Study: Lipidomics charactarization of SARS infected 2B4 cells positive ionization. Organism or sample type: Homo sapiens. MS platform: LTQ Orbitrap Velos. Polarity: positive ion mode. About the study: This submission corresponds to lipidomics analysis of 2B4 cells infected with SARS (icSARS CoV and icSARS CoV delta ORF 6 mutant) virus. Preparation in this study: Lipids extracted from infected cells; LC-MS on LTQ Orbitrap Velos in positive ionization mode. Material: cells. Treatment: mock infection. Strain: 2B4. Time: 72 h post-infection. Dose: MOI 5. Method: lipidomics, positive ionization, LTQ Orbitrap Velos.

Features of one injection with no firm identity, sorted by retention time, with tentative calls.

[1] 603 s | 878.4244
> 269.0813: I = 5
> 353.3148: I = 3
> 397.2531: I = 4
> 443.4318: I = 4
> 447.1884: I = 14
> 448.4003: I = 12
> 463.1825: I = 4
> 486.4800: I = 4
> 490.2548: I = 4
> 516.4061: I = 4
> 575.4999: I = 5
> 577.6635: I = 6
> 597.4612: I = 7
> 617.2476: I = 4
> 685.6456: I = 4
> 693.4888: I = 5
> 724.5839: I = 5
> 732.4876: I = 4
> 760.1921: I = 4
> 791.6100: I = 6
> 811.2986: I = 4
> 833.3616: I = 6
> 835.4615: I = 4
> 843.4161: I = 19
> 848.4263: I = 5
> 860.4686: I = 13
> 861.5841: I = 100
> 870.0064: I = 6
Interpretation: Best ion formula, uncertain: C48H64NO14+. Another ion of the same compound would help confirm this. Much of the strong signal is not assigned to this ion.

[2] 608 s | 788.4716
> 91.0527: I = 3
> 105.0691: I = 87 = C8H9+
> 117.0899: I = 3
> 119.0484: I = 6 = C8H7O+
> 121.0639: I = 100 = C8H9O+
> 131.0693: I = 6 = C6H11O3+
> 131.0844: I = 14 = C10H11+
> 133.0849: I = 82 = C6H13O3+
> 147.0793: I = 22 = C10H11O+
> 149.0949: I = 14 = C10H13O+
> 165.0899: I = 12 = C10H13O2+
> 177.1106: I = 14 = C8H17O4+
> 184.0715: I = 10
> 193.1198: I = 6
> 219.1127: I = 2
> 223.1102: I = 12 = C16H15O+
> 223.9171: I = 2
> 225.1245: I = 10
> 251.1417: I = 5 = C18H19O+
> 269.1514: I = 29 = C18H21O2+
> 576.9175: I = 2
> 603.5272: I = 14
> 623.1685: I = 2
> 671.1165: I = 3
Interpretation: Ion C40H70NO14+, likely [M+NH4]+ of C40H66O14; structure open.

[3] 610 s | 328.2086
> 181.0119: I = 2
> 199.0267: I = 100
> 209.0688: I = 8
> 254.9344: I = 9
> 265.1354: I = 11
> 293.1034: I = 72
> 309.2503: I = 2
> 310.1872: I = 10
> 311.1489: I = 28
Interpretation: Ion formula C17H30NO5+; adduct and structure open. This scan alone may not settle the call. Much of the strong signal is not assigned to this ion.

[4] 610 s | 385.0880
> 149.0223: I = 7 = C8H5O3+
> 175.0378: I = 3 = C10H7O3+
> 193.0482: I = 9 = C10H9O4+ loss of C10H8O4
> 219.0636: I = 1 = C12H11O4+ loss of C8H6O4
> 341.0632: I = 28 = C18H13O7+ loss of C2H4O
> 342.0663: I = 1
> 359.0735: I = 15 = C18H15O8+ loss of C2H2
> 385.0892: I = 100 = C20H17O8+ precursor
Interpretation: [M+H]+ of C20H16O8; a weak lead is O=C1OCCOC(=O)c2ccc(cc2)C(=O)OCCOC(=O)c2ccc1cc2 or something close to it.
Possible structures for C20H16O8 [M+H]+ (probability): O=C1OCCOC(=O)c2ccc(cc2)C(=O)OCCOC(=O)c2ccc1cc2: 40%; O=C1OCCOC(=O)c2cccc(c2)C(=O)OCCOC(=O)c2cccc1c2: 5%; something else: 55%

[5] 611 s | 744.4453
> 105.0690: I = 83 = C8H9+
> 117.0899: I = 4
> 119.0479: I = 4 = C8H7O+
> 121.0638: I = 100 = C8H9O+
> 129.0685: I = 2
> 131.0690: I = 7 = C6H11O3+
> 131.0845: I = 14 = C10H11+
> 133.0848: I = 87 = C6H13O3+
> 145.0620: I = 2
> 147.0791: I = 22 = C10H11O+
> 149.0949: I = 11 = C10H13O+
> 163.0744: I = 2
> 165.0894: I = 12 = C10H13O2+
> 175.0954: I = 5 = C8H15O4+
> 177.1109: I = 14 = C8H17O4+
> 184.0711: I = 2
> 191.1053: I = 4
> 193.1215: I = 4 = C12H17O2+
> 209.1158: I = 4
> 221.1353: I = 2
> 223.1101: I = 11 = C16H15O+
> 225.1254: I = 12 = C16H17O+
> 251.1406: I = 7 = C18H19O+
> 269.1513: I = 28 = C18H21O2+
> 297.0250: I = 2
Interpretation: Ion C38H66NO13+, likely [M+NH4]+ of C38H62O13; structure open.
Possible structures for C38H62O13 [M+NH4]+ (probability): OCCOCCOCCOCCOCCOCCOCCOCCOCCOCCOCCOCCOc1ccc(CCc2ccccc2)cc1 (in silico): 9%; CC(c1ccccc1)c1ccc(OCCOCCOCCOCCOCCOCCOCCOCCOCCOCCOCCOCCO)cc1 (in silico): 4%; OCCOCCOCCOCCOCCOCCOCCOCCOCCOCCOCCOCCOc1ccccc1CCc1ccccc1 (in silico): 3%; something else: 84%

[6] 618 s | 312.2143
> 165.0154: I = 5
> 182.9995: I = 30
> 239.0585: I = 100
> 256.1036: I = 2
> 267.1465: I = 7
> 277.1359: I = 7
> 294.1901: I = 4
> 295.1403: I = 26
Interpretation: Ion formula C17H30NO4+; adduct and structure open. This scan alone may not settle the call. Much of the strong signal is not assigned to this ion.

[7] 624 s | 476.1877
> 117.0424: I = 3
> 119.0364: I = 100 = C7H5NO+•
> 126.9715: I = 3
> 133.0080: I = 9
> 134.9859: I = 2
> 180.0116: I = 7 = C4H6NO7+
> 223.1159: I = 9 = C9H19O6+
> 237.2138: I = 2
> 249.2218: I = 3
> 251.1404: I = 37 = C18H19O+
> 263.1584: I = 4
> 266.1420: I = 3
> 267.1065: I = 16 = C10H19O8+
> 279.0870: I = 23 = C17H13NO3+•
> 293.0895: I = 2
> 295.1180: I = 4
> 297.1082: I = 7
> 312.1513: I = 2
> 338.0582: I = 6
> 356.0854: I = 22 = C19H16O7+•
> 395.2540: I = 3
> 412.2397: I = 3
> 413.1861: I = 29
> 430.1860: I = 88
> 458.2213: I = 12
> 459.2591: I = 13
Interpretation: Ion C24H30NO9+, likely [M+H]+ of C24H29NO9; structure open.

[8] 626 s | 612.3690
> 101.0580: I = 2
> 105.0691: I = 74 = C8H9+
> 107.0483: I = 2
> 119.0478: I = 7 = C8H7O+
> 119.0846: I = 3
> 121.0638: I = 100 = C8H9O+
> 131.0693: I = 5 = C6H11O3+
> 131.0844: I = 16 = C10H11+
> 133.0848: I = 83 = C6H13O3+
> 147.0791: I = 21 = C10H11O+
> 149.0947: I = 11 = C10H13O+
> 163.0739: I = 2
> 163.1107: I = 2
> 165.0895: I = 23 = C10H13O2+
> 175.0951: I = 2
> 177.1107: I = 20 = C8H17O4+
> 191.1057: I = 5 = C12H15O2+
> 193.1206: I = 6 = C12H17O2+
> 209.1159: I = 9 = C12H17O3+
> 223.1100: I = 12 = C16H15O+
> 225.1257: I = 13 = C16H17O+
> 251.1404: I = 8 = C18H19O+
> 269.1513: I = 36 = C18H21O2+
> 355.0733: I = 4
> 356.0685: I = 2
> 357.0644: I = 6
> 534.9692: I = 5
> 595.9283: I = 5
Interpretation: Ion C32H54NO10+, likely [M+NH4]+ of C32H50O10; structure open.
Possible structures for C32H50O10 [M+NH4]+ (probability): CC(c1ccccc1)c1ccc(OCCOCCOCCOCCOCCOCCOCCOCCOCCO)cc1 (in silico): 9%; OCCOCCOCCOCCOCCOCCOCCOCCOCCOc1ccccc1CCc1ccccc1 (in silico): 3%; something else: 88%

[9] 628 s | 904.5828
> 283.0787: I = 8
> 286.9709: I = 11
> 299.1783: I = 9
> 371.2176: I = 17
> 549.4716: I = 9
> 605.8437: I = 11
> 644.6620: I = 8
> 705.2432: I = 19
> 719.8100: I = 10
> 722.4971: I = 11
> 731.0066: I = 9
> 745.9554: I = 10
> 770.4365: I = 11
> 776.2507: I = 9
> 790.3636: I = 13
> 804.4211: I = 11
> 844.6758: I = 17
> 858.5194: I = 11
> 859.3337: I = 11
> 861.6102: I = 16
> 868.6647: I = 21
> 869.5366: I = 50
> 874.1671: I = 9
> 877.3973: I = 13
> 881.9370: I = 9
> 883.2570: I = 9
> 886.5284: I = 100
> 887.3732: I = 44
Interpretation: Best ion formula, uncertain: C47H87NO13P+.

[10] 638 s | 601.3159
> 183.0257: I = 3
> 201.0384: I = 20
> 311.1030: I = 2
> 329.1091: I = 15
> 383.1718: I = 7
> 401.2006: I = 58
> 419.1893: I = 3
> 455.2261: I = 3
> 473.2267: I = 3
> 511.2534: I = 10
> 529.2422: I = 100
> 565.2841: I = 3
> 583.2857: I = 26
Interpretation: Ion formula C30H49O12+; adduct and structure open. This scan alone may not settle the call. Much of the strong signal is not assigned to this ion.

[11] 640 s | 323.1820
> 101.0590: I = 6 = C5H9O2+
> 107.0483: I = 4 = C7H7O+
> 149.0585: I = 10 = C9H9O2+ loss of C9H18O3
> 159.0792: I = 2
> 161.0796: I = 17 = C7H13O4+ loss of C11H14O
> 163.1104: I = 58 = C11H15O+ loss of C7H12O4
> 205.1206: I = 2
> 267.1207: I = 18 = C14H19O5+ loss of C4H8
> 323.1825: I = 100 = C18H27O5+ precursor
Interpretation: Best ion formula, uncertain: C18H27O5+.
Possible structures for C18H26O5 [M+H]+ (probability): CC(C)(C)c1cc(CCC(=O)OCC2(CO)COC2)ccc1O (in silico): 14%; something else: 86%

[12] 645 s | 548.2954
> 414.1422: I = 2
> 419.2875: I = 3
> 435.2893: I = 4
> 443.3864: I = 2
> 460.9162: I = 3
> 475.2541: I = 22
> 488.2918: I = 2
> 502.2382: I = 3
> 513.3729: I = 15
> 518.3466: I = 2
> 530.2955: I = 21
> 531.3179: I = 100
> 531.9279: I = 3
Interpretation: Best ion formula, uncertain: C33H42NO6+. This scan alone may not settle the call. Much of the strong signal is not assigned to this ion.

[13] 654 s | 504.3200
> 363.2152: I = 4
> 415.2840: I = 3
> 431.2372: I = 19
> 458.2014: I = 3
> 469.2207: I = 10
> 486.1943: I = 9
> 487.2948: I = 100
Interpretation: Formula candidates: C36H42NO+ (42% of fragment height). Losses from the precursor: NH3 to 487.2948.

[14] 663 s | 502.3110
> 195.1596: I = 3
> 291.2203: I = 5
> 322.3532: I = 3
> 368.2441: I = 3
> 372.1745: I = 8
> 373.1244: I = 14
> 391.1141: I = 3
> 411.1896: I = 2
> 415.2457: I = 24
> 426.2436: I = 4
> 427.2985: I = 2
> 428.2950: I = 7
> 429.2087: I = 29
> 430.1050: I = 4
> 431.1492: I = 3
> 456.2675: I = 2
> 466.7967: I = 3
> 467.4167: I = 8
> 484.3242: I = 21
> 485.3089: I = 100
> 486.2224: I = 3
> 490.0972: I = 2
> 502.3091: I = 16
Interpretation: Formula candidates: C22H49NO9P+ (52% of fragment height).

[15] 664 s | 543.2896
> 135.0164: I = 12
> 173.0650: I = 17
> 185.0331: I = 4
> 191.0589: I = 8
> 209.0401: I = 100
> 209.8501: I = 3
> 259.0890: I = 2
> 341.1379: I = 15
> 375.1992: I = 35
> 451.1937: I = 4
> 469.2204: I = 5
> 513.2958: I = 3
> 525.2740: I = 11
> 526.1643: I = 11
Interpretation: Best ion formula, uncertain: C31H43O8+. This scan alone may not settle the call.

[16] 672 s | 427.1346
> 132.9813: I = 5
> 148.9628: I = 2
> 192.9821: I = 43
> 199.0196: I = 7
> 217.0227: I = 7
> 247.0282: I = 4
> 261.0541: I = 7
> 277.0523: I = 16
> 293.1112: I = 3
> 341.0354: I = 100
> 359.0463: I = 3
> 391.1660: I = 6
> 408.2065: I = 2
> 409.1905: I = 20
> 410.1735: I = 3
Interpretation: Best ion formula, uncertain: C23H23O8+. This scan alone may not settle the call. Much of the strong signal is not assigned to this ion.

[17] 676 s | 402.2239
> 111.0427: I = 10 = C6H7O2+
> 119.0845: I = 100 = C9H11+
> 120.0879: I = 57
> 121.0639: I = 28 = C8H9O+
> 128.0795: I = 9
> 133.0851: I = 18
> 135.0796: I = 10 = C9H11O+
> 142.9579: I = 12
> 149.0507: I = 9
> 165.0897: I = 13 = C10H13O2+
> 170.9391: I = 9
> 191.1045: I = 27 = C12H15O2+
> 201.1202: I = 9
> 234.1206: I = 9
> 278.1613: I = 9
> 283.2620: I = 20
> 320.2065: I = 12
> 344.9729: I = 51
> 385.0879: I = 21
> 386.9231: I = 13
Interpretation: Ion C23H32NO5+, likely [M+NH4]+ of C23H28O5; structure open.

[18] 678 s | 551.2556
> 133.0637: I = 1 = C9H9O+
> 135.0790: I = 1
> 147.0795: I = 1
> 151.0714: I = 14 = C7H12NaO2+
> 153.0870: I = 3 = C7H14NaO2+
> 165.0870: I = 6 = C8H14NaO2+
> 167.1025: I = 1 = C8H16NaO2+
> 173.0947: I = 3 = C12H13O+
> 175.1105: I = 2 = C12H15O+
> 189.0891: I = 1
> 191.1060: I = 1
> 209.1154: I = 2 = C12H17O3+
> 219.0995: I = 2 = C13H15O3+
> 221.1154: I = 20 = C13H17O3+
> 223.1311: I = 2 = C13H19O3+
> 225.1073: I = 1
> 329.1331: I = 11 = C17H22NaO5+
> 331.1487: I = 4 = C17H24NaO5+
> 341.1326: I = 8 = C18H22NaO5+
> 343.1486: I = 1 = C18H24NaO5+
> 345.1649: I = 1
> 399.1764: I = 3
> 401.1941: I = 1
> 417.1846: I = 3 = C21H30NaO7+ loss of C9H10O
> 507.2672: I = 4 = C29H40NaO6+ loss of CO2
> 521.2471: I = 1 = C29H38NaO7+ loss of CH2O
> 533.2445: I = 1
> 551.2566: I = 100 = C30H40NaO8+ precursor
Interpretation: Best ion formula, uncertain: C30H40NaO8+. This scan alone may not settle the call.

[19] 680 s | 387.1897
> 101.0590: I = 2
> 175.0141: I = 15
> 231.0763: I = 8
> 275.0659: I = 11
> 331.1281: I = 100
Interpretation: Formula candidates: C19H32O6P+ (100% of fragment height); C24H28NaO3+ (100% of fragment height). If C19H32O6P+: peaks explained: 331.1281 C15H24O6P+, 275.0659 C11H16O6P+, 231.0763 C10H16O4P+, 175.0141 C6H8O4P+. Losses from the precursor: C4H8 to 331.1281.
